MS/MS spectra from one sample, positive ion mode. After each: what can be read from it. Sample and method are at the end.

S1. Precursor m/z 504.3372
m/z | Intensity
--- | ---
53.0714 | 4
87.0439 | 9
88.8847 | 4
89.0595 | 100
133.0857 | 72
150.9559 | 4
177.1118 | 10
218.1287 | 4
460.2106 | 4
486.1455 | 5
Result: Tentatively CCOCCOCCOCCOCCOCCOCCOCCOCCOCCOCCO (C22H46O11, [M+NH4]+). Estimated probability 0.62. Retention time: 2.0 min.
Peaks:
  87.0439 C4H7O2+
  89.0595 C4H9O2+
  133.0857 C6H13O3+
  177.1118 C8H17O4+
Candidates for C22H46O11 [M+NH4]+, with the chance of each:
  CCOCCOCCOCCOCCOCCOCCOCCOCCOCCOCCO (0.62)
  OCCOCCOCCOCCOCCCCOCCOCCOCCOCCOCCO (0.03)
  something else (0.35)

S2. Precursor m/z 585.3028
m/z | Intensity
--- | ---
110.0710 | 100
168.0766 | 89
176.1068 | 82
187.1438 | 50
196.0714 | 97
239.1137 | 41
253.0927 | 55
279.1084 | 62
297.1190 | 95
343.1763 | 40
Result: Likely formula C29H40N6O7 ([M+H]+, ion C29H41N6O7+). Likely class: Peptidomimetics. Estimated probability 0.85. Retention time: 9.4 min.
Peaks:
  110.0710 C5H8N3+
  168.0766 C7H10N3O2+
  176.1068 C11H14NO+
  187.1438 C9H19N2O2+
  196.0714 C8H10N3O3+
  239.1137 C10H15N4O3+
  253.0927 C10H13N4O4+
  279.1084 C12H15N4O4+
  297.1190 C12H17N4O5+
  343.1763 C18H23N4O3+

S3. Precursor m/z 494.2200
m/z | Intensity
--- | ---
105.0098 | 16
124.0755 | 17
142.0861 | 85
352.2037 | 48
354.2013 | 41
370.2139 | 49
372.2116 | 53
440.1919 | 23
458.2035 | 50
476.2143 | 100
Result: Small ions: 142.0861 C7H12NO2+, 124.0755 C7H10NO+. No formula scored well. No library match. Retention time: 9.4 min.

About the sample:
Source given for the study: environmental samples
Acquired on: Q Exactive
Preparation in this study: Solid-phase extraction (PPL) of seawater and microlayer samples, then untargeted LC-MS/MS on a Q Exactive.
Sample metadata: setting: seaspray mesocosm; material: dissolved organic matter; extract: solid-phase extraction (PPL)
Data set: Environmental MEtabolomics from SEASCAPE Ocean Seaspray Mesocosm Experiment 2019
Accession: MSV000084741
